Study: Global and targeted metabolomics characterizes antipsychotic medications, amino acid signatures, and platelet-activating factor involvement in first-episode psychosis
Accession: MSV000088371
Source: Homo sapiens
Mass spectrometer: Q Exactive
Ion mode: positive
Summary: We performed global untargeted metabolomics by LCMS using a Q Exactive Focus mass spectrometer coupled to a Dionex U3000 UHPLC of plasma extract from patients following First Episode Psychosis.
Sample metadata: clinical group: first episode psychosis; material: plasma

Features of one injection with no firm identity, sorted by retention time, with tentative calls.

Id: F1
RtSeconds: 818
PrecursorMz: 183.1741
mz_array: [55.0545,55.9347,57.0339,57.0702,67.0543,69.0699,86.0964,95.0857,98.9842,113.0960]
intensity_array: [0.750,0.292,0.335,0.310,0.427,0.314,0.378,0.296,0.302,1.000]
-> Small ions: 113.0960 C7H13O+, 95.0857 C7H11+, 69.0699 C5H9+, 67.0543 C5H7+, 57.0702 C4H9+, 57.0339 C3H5O+, 55.0545 C4H7+.

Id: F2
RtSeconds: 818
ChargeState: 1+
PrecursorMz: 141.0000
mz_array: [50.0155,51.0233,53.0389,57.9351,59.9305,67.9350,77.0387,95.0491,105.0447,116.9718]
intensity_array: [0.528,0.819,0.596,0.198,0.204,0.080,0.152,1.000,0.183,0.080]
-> The ion is C6H5O2S+. Likely class: Benzene and substituted derivatives.
Assigned peaks: 50.0155: C4H2+• | 51.0233: C4H3+ | 53.0389: C4H5+ | 77.0387: C6H5+

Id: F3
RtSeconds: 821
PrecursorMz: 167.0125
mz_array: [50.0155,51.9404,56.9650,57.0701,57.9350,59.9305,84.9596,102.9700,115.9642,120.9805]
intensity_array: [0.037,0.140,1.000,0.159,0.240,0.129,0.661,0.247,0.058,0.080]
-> Reads as inorganic or metal-containing ion.

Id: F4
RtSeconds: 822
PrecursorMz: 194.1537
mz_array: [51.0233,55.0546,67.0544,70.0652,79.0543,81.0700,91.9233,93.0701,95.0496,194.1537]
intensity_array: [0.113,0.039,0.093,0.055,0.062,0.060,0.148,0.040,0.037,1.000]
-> Best ion formula, uncertain: C12H20NO+.
Assigned peaks: 51.0233: C4H3+ | 55.0546: C4H7+ | 67.0544: C5H7+ | 70.0652: C4H8N+ | 79.0543: C6H7+ | 81.0700: C6H9+ | 93.0701: C7H9+ | 95.0496: C6H7O+ | 194.1537: precursor

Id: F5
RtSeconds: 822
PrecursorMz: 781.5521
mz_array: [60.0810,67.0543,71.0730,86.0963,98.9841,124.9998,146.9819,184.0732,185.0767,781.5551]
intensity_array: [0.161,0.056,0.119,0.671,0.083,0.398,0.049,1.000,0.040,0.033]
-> Small ions: 86.0963 C5H12N+, 67.0543 C5H7+, 60.0810 C3H10N+.

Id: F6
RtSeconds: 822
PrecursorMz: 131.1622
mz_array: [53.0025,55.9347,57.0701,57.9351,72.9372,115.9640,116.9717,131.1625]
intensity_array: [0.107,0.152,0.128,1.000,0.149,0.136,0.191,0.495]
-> Reads as inorganic or metal-containing ion. This scan alone may not settle the call.

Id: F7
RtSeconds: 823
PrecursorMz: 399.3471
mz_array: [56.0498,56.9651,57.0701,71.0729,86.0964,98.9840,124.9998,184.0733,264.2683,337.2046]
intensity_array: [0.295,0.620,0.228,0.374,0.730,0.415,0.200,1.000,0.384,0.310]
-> Small ions: 86.0964 C5H12N+, 57.0701 C4H9+, 56.0498 C3H6N+.

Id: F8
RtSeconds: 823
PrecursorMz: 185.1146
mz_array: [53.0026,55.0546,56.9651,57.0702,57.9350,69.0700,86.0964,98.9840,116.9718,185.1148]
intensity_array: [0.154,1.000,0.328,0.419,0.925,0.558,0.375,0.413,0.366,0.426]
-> Small ions: 57.0702 C4H9+.

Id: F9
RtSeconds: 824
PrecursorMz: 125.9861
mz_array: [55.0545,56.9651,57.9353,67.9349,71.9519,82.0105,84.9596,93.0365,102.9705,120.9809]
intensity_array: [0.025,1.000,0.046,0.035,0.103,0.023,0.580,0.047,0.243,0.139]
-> Reads as inorganic or metal-containing ion.

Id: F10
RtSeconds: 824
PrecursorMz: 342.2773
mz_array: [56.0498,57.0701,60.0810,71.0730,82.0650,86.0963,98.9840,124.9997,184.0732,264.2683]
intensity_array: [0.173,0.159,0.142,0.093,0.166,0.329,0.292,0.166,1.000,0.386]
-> Small ions: 86.0963 C5H12N+, 82.0650 C5H8N+, 60.0810 C3H10N+, 57.0701 C4H9+, 56.0498 C3H6N+.

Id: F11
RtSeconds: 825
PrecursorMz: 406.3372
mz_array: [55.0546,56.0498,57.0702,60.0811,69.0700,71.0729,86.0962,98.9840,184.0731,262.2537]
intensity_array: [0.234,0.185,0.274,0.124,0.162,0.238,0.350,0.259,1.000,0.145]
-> Small ions: 86.0962 C5H12N+, 69.0700 C5H9+, 60.0811 C3H10N+, 57.0702 C4H9+, 56.0498 C3H6N+, 55.0546 C4H7+.

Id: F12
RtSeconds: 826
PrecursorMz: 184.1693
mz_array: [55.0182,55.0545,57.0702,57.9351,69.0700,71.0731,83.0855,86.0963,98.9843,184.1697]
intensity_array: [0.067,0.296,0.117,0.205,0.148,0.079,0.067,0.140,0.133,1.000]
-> Best ion formula, uncertain: C11H22NO+.
Assigned peaks: 55.0182: C3H3O+ | 55.0545: C4H7+ | 57.0702: C4H9+ | 69.0700: C5H9+ | 83.0855: C6H11+ | 86.0963: C5H12N+ | 184.1697: precursor

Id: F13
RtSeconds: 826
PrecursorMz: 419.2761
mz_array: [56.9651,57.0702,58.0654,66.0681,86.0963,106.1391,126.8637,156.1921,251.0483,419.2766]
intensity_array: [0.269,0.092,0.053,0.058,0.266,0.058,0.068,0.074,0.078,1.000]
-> Small ions: 86.0963 C5H12N+, 58.0654 C3H8N+, 57.0702 C4H9+.

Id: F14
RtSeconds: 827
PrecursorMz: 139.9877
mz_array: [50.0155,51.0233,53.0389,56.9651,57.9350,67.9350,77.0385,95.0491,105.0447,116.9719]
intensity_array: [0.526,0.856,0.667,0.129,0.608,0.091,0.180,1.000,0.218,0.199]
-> Unassigned.

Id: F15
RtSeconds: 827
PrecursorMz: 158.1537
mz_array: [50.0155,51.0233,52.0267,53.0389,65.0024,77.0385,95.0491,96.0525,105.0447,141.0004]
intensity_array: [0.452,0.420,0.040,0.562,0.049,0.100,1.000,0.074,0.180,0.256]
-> Unknown.
